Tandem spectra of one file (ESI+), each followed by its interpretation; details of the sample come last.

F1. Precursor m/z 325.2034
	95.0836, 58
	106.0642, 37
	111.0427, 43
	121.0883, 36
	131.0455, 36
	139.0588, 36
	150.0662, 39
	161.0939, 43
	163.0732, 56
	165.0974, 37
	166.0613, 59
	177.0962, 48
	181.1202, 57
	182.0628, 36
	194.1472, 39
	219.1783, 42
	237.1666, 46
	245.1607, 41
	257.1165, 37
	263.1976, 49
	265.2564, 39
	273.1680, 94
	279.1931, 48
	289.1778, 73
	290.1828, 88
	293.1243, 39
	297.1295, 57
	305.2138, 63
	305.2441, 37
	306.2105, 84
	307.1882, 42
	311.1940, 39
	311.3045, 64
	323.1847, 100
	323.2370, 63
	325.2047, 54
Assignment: Ion formula probably C18H29O5+. A better scan would help confirm this. Much of the strong signal is not assigned to this ion. tR 4.5 min.

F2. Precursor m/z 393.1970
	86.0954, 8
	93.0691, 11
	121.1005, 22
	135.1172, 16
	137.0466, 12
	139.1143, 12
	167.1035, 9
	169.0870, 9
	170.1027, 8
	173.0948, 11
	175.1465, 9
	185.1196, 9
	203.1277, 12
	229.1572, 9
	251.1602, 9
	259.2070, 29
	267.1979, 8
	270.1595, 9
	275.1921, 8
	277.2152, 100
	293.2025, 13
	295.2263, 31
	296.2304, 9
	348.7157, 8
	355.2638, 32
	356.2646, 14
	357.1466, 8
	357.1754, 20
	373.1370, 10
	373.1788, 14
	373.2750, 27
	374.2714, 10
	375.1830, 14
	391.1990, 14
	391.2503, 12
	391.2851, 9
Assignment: Mass differences fit 2 H2O to 357.1754. By mass alone: 170.1027 C6H12N5O+, 135.1172 C10H15+, 121.1005 C9H13+, 86.0954 C5H12N+. No formula scored well. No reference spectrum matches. tR 4.5 min.

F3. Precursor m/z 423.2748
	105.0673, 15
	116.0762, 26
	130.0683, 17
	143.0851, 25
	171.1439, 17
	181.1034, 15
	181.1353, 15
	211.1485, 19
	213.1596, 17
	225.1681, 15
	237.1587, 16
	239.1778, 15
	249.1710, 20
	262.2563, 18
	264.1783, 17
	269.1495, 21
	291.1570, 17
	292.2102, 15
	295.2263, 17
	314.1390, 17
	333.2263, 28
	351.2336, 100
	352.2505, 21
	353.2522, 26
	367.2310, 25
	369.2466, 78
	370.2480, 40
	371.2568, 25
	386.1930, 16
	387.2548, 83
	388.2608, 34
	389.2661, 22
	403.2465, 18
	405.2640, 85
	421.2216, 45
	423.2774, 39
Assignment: Mass differences fit H2O to 405.2640, 2 H2O to 387.2548. Composition C24H39O6+; not identified further. tR 4.5 min.

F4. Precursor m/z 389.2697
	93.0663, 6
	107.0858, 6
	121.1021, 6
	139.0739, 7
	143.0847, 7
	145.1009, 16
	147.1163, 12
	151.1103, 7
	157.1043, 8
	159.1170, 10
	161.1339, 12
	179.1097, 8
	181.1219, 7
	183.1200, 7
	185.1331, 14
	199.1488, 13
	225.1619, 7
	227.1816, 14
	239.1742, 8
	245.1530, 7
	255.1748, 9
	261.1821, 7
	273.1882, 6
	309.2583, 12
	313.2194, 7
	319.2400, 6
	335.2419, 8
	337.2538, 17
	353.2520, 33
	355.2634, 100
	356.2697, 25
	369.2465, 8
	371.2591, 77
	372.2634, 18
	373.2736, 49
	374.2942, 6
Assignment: Mass differences fit H2O to 371.2591. Composition C24H37O4+; not identified further. tR 4.6 min.

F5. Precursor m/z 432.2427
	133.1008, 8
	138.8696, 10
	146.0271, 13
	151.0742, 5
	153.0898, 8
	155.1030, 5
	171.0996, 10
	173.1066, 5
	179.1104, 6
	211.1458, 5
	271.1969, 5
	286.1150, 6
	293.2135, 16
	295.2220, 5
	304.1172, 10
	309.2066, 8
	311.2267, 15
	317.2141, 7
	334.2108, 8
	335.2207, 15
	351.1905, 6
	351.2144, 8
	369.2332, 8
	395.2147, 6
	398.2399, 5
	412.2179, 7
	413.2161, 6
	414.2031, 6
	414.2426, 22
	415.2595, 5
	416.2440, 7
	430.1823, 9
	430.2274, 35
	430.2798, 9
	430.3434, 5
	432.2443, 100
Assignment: By mass alone: 133.1008 C10H13+. No formula scored well. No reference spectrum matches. tR 4.5 min.

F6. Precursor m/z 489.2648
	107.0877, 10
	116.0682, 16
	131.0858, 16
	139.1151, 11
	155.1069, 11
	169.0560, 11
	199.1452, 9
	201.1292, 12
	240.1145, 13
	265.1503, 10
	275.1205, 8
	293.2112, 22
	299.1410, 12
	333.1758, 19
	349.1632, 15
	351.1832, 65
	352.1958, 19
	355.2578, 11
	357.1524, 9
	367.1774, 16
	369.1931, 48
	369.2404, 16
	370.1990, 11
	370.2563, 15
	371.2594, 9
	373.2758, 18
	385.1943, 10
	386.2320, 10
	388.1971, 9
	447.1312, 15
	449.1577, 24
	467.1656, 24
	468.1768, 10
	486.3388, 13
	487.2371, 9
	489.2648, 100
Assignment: By mass alone: 131.0858 C10H11+. No formula scored well. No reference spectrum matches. tR 4.5 min.

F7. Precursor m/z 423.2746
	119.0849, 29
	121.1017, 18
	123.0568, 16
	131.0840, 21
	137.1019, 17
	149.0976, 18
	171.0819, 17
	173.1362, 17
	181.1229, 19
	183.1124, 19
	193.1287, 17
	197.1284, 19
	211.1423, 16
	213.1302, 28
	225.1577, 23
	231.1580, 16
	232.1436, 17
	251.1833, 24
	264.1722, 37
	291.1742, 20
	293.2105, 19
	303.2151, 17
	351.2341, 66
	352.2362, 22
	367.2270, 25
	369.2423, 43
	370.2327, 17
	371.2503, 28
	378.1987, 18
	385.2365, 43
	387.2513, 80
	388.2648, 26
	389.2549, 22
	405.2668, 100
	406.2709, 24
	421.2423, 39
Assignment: Mass differences fit 2 H2O to 387.2513, 3 H2O to 369.2423. Ion C24H39O6+, likely [M+H]+ of C24H38O6; structure open. tR 4.5 min.

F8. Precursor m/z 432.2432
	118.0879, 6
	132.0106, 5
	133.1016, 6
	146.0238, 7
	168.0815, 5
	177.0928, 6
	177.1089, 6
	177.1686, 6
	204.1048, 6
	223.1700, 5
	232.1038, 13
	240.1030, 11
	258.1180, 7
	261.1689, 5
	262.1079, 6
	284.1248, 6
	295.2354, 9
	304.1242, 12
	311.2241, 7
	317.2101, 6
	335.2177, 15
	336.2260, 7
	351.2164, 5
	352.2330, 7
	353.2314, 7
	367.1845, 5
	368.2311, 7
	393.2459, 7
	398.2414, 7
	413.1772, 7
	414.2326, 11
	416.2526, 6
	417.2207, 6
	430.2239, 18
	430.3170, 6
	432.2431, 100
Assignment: Mass differences fit H2O to 414.2326. Ion formula probably C21H38NO6S+. The call may need more than this one scan. tR 4.5 min.

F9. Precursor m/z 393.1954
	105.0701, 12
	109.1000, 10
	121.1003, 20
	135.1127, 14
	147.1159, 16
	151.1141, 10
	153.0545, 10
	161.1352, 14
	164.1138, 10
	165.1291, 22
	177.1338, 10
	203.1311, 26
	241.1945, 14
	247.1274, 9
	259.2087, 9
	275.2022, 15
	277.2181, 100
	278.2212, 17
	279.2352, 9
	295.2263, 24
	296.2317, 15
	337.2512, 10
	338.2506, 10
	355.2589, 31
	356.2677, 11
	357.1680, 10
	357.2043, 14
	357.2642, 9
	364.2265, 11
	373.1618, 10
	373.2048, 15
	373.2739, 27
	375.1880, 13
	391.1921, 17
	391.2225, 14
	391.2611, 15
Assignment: Ion formula probably C18H33O7S+. tR 4.5 min.

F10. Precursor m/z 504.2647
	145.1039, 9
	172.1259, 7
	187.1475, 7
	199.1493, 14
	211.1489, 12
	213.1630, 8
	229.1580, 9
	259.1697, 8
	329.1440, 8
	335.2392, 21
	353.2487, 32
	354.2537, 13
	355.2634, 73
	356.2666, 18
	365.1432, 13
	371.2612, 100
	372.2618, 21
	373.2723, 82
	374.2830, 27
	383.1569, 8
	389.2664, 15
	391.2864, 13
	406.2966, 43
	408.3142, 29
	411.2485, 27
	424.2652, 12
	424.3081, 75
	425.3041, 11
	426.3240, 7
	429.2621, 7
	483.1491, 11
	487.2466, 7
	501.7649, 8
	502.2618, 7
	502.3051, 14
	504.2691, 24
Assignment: Mass differences fit SO3 to 424.3081. Ion formula probably C24H42NO8S+. A better scan would help confirm this. tR 4.6 min.

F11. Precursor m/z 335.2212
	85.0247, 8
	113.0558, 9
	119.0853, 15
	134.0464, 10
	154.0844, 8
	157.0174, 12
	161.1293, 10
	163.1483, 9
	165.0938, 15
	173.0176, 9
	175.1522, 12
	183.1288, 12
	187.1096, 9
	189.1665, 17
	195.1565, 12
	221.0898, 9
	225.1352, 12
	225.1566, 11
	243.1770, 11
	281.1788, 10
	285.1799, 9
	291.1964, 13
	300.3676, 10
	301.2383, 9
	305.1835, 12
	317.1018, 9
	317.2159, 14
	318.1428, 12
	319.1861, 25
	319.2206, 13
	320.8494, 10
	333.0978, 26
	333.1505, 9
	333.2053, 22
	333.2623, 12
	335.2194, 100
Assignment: Composition C20H31O4+; not identified further. A better scan would help confirm this. Much of the strong signal is not assigned to this ion. tR 4.4 min.

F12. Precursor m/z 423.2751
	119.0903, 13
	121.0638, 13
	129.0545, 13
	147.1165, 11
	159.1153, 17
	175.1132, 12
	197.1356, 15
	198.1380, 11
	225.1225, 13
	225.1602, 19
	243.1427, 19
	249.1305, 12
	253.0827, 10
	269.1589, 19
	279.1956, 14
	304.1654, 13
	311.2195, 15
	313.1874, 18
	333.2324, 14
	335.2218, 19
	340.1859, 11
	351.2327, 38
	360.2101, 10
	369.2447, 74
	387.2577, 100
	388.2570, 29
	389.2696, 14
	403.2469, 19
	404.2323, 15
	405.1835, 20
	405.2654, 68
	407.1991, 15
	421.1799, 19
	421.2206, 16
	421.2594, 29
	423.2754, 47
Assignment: Mass differences fit H2O to 405.2654. Composition C24H39O6+; not identified further. tR 4.5 min.

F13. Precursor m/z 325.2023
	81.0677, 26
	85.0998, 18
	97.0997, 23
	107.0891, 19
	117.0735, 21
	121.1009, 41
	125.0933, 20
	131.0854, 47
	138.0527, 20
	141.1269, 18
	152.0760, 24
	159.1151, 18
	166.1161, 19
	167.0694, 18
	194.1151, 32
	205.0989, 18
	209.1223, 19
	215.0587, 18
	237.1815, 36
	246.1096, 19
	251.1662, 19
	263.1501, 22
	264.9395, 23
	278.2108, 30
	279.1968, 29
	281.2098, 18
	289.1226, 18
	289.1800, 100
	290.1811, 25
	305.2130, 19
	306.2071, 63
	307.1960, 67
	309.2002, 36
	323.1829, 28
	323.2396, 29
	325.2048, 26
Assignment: Mass differences fit 2 H2O to 289.1800, CH2O2 to 279.1968. Composition C18H29O5+; not identified further. tR 4.4 min.

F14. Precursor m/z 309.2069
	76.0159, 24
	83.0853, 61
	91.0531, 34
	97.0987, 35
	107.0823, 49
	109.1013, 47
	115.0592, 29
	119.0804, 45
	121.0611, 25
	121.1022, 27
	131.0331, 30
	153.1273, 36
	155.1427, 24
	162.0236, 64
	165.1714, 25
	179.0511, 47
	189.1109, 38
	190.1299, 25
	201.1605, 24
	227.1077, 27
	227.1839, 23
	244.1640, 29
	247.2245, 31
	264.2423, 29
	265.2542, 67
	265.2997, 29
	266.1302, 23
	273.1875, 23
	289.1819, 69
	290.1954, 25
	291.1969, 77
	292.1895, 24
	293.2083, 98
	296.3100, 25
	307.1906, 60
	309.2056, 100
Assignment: Mass differences fit H2O to 291.1969. Composition C18H29O4+; not identified further. tR 4.4 min.

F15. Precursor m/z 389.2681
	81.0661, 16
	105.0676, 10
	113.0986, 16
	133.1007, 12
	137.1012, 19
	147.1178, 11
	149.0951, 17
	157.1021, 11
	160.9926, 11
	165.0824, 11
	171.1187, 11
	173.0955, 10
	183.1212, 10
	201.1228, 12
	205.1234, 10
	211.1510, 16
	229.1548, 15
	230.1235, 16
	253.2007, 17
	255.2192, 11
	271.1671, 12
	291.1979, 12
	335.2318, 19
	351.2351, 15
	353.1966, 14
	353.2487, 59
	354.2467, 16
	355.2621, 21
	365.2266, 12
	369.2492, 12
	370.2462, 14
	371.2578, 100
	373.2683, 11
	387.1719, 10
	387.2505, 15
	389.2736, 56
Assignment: Mass differences fit H2O to 371.2578. By mass alone: 157.1021 C12H13+, 147.1178 C11H15+, 133.1007 C10H13+. No formula scored well. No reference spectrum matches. tR 4.5 min.

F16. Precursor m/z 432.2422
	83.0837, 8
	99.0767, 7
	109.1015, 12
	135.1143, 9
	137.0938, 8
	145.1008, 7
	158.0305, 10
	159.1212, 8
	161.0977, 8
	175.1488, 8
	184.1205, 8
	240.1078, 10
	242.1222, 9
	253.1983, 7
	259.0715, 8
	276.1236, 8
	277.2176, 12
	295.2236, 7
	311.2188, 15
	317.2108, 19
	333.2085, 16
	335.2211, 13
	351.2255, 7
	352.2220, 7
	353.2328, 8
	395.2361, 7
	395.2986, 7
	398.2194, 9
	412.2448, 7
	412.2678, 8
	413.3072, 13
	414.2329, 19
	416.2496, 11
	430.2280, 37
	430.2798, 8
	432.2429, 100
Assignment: Mass differences fit H2O to 414.2329. By mass alone: 145.1008 C11H13+, 109.1015 C8H13+. No formula scored well. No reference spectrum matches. tR 4.5 min.

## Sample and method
Species: Mus musculus
Instrument: maXis
Study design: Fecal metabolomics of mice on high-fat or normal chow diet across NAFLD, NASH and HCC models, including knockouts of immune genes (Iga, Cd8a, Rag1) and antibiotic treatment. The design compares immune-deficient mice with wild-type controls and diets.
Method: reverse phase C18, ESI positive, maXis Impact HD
Treatment: high-fat diet
Antibiotics: none
Time: 11 months
Strain: C57Bl/6
Material: feces
Health: obese no IgA
Genotype: Iga knockout
Extract: ethanol-water (9:1)
Title: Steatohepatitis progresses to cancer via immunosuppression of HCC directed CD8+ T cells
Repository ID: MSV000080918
